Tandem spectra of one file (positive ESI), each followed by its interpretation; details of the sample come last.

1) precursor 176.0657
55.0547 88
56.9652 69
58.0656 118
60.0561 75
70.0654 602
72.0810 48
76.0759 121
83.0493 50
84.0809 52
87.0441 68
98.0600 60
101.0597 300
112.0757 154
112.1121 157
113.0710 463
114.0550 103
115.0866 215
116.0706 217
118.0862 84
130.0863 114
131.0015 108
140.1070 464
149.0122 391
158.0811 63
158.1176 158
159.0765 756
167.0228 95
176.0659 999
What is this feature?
By mass alone: 113.0710 C5H9N2O+, 98.0600 C5H8NO+, 76.0759 C3H10NO+. Elutes at 0.3 min.

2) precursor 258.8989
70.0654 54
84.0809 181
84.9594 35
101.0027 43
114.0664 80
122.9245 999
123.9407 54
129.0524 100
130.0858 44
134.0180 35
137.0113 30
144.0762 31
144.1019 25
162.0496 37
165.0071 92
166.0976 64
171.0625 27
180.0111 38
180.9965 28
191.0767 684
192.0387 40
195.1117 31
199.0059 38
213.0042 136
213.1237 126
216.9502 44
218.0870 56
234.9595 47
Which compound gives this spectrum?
Likely inorganic or metal-containing ion. A better scan would help confirm this. Elutes at 0.3 min.

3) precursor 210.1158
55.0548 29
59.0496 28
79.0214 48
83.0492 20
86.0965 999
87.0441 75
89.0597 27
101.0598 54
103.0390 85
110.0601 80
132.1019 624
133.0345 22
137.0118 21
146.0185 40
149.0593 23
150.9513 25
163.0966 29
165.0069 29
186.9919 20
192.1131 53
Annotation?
Ranked ion formulas (unconfirmed): C8H20NO3S+ 0.76. The first would be C8H19NO3S as [M+H]+. If C8H20NO3S+: peaks explained: 132.1019 C6H14NO2+, 110.0601 C6H8NO+, 103.0390 C4H7O3+, 101.0598 C5H9O2+, 87.0441 C4H7O2+, 86.0965 C5H12N+, 79.0214 C2H7OS+. Elutes at 0.3 min.

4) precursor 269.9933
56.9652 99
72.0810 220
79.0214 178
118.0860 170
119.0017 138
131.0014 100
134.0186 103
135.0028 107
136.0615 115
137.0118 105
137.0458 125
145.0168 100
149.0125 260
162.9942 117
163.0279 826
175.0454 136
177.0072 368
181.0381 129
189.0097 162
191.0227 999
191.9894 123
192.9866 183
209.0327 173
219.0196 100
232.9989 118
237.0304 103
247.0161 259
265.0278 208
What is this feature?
Unknown. Elutes at 0.3 min.

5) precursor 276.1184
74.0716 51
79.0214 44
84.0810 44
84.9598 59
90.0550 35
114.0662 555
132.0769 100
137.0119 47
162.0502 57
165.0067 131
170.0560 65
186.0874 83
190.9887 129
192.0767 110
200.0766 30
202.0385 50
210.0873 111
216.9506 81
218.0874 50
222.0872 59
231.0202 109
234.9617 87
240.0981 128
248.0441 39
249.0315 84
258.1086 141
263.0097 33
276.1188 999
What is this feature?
Ion formula probably C10H18N3O6+. The call may need more than this one scan. Elutes at 0.3 min.
Peak assignments: 84.0810 C5H10N+ (C5H8N2O6 lost); 90.0550 C3H8NO2+ (C7H10N2O4 lost); 114.0662 C4H8N3O+ (C6H10O5 lost); 132.0769 C4H10N3O2+ (C6H8O4 lost); 162.0502 C4H8N3O4+ (C6H10O2 lost); 170.0560 C6H8N3O3+ (C4H10O3 lost); 186.0874 C7H12N3O3+ (C3H6O3 lost); 192.0767 C9H10N3O2+ (CH8O4 lost); 210.0873 C9H12N3O3+ (CH6O3 lost); 222.0872 C10H12N3O3+ (3 H2O lost); 240.0981 C10H14N3O4+ (2 H2O lost); 258.1086 C10H16N3O5+ (H2O lost); 276.1188 C10H18N3O6+ precursor

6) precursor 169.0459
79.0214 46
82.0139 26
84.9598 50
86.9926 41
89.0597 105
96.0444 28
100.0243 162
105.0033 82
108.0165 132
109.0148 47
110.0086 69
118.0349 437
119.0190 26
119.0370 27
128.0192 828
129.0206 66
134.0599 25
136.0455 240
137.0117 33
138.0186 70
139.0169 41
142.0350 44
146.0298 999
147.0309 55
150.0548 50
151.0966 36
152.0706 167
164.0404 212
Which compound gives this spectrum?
Reads as magnesium adduct ion (MgC5H9N2O3+). Elutes at 0.3 min.

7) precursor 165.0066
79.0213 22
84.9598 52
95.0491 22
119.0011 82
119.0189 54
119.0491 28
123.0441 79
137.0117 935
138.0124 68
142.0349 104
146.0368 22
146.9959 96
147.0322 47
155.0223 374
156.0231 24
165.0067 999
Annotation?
Ion formula probably C5H6KN2O2+. Possibly formed in the source. Elutes at 0.3 min.
Peak assignments: 119.0011 C4H4KN2+ (CH2O2 lost); 137.0117 C4H6KN2O+ (CO lost); 146.9959 C5H4KN2O+ (H2O lost); 165.0067 C5H6KN2O2+ precursor

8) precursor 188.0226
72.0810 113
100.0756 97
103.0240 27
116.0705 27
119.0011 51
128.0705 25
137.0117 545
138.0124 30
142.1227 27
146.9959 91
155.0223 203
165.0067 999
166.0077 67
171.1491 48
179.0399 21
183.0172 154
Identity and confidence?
Unknown. Elutes at 0.3 min.

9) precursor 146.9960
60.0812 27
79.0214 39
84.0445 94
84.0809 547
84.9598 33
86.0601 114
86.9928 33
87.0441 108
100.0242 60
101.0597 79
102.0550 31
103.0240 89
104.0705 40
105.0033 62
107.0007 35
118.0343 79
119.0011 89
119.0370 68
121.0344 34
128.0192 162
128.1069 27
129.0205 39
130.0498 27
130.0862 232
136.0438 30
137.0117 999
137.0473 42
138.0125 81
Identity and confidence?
Ion formula probably C5H4KN2O+. Possibly formed in the source. Some main peaks are unassigned, so the spectrum may be mixed. Elutes at 0.4 min.

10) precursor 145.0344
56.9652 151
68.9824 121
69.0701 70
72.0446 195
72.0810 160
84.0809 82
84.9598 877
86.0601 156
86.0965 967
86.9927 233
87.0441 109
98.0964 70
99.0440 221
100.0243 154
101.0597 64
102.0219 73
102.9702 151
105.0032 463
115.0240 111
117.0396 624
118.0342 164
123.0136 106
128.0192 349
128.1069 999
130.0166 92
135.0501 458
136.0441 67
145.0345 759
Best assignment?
Losses from the precursor: CO to 117.0396, CH2O to 115.0240. Elutes at 0.4 min.

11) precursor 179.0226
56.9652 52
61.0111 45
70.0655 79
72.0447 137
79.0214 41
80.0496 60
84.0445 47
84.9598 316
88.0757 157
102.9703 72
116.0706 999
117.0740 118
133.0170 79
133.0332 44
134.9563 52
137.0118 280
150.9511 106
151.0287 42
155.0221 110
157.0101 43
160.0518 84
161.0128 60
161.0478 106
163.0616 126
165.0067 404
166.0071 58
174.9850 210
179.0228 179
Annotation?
Reads as calcium adduct ion (CaC4H11O5+). A better scan would help confirm this. Elutes at 0.4 min.

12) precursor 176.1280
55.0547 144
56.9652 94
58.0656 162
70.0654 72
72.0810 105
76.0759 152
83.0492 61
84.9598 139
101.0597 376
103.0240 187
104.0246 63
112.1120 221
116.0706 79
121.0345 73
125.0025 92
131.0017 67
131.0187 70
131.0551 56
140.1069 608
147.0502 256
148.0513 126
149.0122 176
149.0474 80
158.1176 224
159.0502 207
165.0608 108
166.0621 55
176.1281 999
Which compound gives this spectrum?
Likely formula C8H17NO3 ([M+H]+, ion C8H18NO3+). A better scan would help confirm this. Elutes at 0.4 min.
Peak assignments: 55.0547 C4H7+ (C4H11NO3 lost); 58.0656 C3H8N+ (C5H10O3 lost); 70.0654 C4H8N+ (C4H10O3 lost); 72.0810 C4H10N+ (C4H8O3 lost); 76.0759 C3H10NO+ (C5H8O2 lost); 83.0492 C5H7O+ (C3H11NO2 lost); 101.0597 C5H9O2+ (C3H9NO lost); 112.1120 C7H14N+ (CH2O2 + H2O lost); 116.0706 C5H10NO2+ (C3H8O lost); 140.1069 C8H14NO+ (2 H2O lost); 158.1176 C8H16NO2+ (H2O lost); 176.1281 C8H18NO3+ precursor
Structure candidates for C8H17NO3 [M+H]+, most likely first: 5-(2-hydroxypropylamino)pentanoic acid, CC(O)CNCCCCC(=O)O, p=0.26; other, p=0.74

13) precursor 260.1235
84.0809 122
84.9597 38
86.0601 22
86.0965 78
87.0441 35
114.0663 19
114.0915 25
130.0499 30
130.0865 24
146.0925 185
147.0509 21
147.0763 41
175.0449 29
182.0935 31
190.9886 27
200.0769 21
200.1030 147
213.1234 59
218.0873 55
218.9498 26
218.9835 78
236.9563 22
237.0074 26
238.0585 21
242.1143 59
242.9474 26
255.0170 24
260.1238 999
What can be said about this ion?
Ion formula probably C10H18N3O5+. A better scan would help confirm this. Elutes at 0.4 min.
Peak assignments: 84.0809 C5H10N+ (C5H8N2O5 lost); 86.0601 C4H8NO+ (C6H10N2O4 lost); 86.0965 C5H12N+ (C5H6N2O5 lost); 87.0441 C4H7O2+ (C6H11N3O3 lost); 114.0663 C4H8N3O+ (C6H10O4 lost); 114.0915 C6H12NO+ (C4H6N2O4 lost); 130.0499 C5H8NO3+ (C5H10N2O2 lost); 130.0865 C6H12NO2+ (C4H6N2O3 lost); 146.0925 C5H12N3O2+ (C5H6O3 lost); 147.0763 C5H11N2O3+ (C5H7NO2 lost); 200.1030 C8H14N3O3+ (C2H4O2 lost); 242.1143 C10H16N3O4+ (H2O lost); 260.1238 C10H18N3O5+ precursor
Structure candidates, most likely first: Thymidine, Cc1cn(C2CC(O)C(CO)O2)c(=O)[nH]c1=O as [M+NH4]+, p=0.18; Cc1cn(C2OCC(O)C2CO)c(=O)nc1O as [M+NH4]+, p=0.05; 5-Methyl-3-deoxyuridine, Cc1cn(C2OC(CO)CC2O)c(=O)[nH]c1=O as [M+NH4]+, p=0.03; CC(=O)NC(C)C(=O)NC(CCC(N)=O)C(=O)O as [M+H]+, p=0.03; other, p=0.71

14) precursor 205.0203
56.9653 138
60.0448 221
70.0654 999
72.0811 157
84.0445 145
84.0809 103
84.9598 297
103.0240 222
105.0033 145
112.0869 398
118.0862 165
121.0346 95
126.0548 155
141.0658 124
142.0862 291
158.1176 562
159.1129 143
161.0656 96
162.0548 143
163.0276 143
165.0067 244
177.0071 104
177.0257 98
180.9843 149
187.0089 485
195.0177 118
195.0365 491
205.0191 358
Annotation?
Losses from the precursor: H2O to 187.0089. Elutes at 0.4 min.

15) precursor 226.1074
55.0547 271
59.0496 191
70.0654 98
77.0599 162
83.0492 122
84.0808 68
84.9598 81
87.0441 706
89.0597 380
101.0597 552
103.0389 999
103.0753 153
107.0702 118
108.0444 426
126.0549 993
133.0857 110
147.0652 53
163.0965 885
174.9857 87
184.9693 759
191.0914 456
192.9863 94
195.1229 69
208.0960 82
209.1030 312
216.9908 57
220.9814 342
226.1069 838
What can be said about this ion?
Likely formula C11H15NO4 ([M+H]+, ion C11H16NO4+). Elutes at 0.4 min.
Peak assignments: 55.0547 C4H7+ (C7H9NO4 lost); 59.0496 C3H7O+ (C8H9NO3 lost); 70.0654 C4H8N+ (C7H8O4 lost); 77.0599 C3H9O2+ (C8H7NO2 lost); 83.0492 C5H7O+ (C6H9NO3 lost); 84.0808 C5H10N+ (C6H6O4 lost); 87.0441 C4H7O2+ (C7H9NO2 lost); 89.0597 C4H9O2+ (C7H7NO2 lost); 101.0597 C5H9O2+ (C6H7NO2 lost); 103.0389 C4H7O3+ (C7H9NO lost); 103.0753 C5H11O2+ (C6H5NO2 lost); 107.0702 C4H11O3+ (C7H5NO lost); 108.0444 C6H6NO+ (C5H10O3 lost); 126.0549 C6H8NO2+ (C5H8O2 lost); 147.0652 C6H11O4+ (C5H5N lost); 208.0960 C11H14NO3+ (H2O lost); 226.1069 C11H16NO4+ precursor

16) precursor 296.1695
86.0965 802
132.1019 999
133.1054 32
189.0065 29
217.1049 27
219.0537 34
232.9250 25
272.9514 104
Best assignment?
By mass alone: 132.1019 C6H14NO2+, 86.0965 C5H12N+. Possible markers: 86.0965 (leucine or isoleucine immonium). Ranked ion formulas (unconfirmed): C12H26NO7+ 0.26. Elutes at 0.4 min.

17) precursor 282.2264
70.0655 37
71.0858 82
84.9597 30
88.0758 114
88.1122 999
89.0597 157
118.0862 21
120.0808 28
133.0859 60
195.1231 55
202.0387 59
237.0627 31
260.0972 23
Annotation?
By mass alone: 88.1122 C5H14N+, 71.0858 C5H11+. Elutes at 0.5 min.

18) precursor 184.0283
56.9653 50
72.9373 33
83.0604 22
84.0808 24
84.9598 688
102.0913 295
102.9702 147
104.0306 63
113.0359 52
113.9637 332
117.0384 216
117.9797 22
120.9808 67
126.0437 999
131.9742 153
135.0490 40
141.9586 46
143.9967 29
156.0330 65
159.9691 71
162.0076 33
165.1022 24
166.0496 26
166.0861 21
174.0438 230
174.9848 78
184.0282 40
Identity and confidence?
Likely inorganic or metal-containing ion. A better scan would help confirm this. Elutes at 0.5 min.

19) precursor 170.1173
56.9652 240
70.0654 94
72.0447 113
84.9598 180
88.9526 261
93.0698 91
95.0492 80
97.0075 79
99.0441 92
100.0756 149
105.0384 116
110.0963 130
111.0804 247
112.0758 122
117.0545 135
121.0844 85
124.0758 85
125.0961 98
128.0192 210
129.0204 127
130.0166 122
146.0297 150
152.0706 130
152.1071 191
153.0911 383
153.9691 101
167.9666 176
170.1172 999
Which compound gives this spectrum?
Likely formula C9H15NO2 ([M+H]+, ion C9H16NO2+). Elutes at 0.5 min.

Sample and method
Organism or sample type: Homo sapiens
Acquired on: Q Exactive
Study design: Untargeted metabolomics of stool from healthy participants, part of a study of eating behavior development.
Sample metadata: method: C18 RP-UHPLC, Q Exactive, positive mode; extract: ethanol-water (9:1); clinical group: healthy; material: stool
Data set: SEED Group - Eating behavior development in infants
Tags: Metabolomics
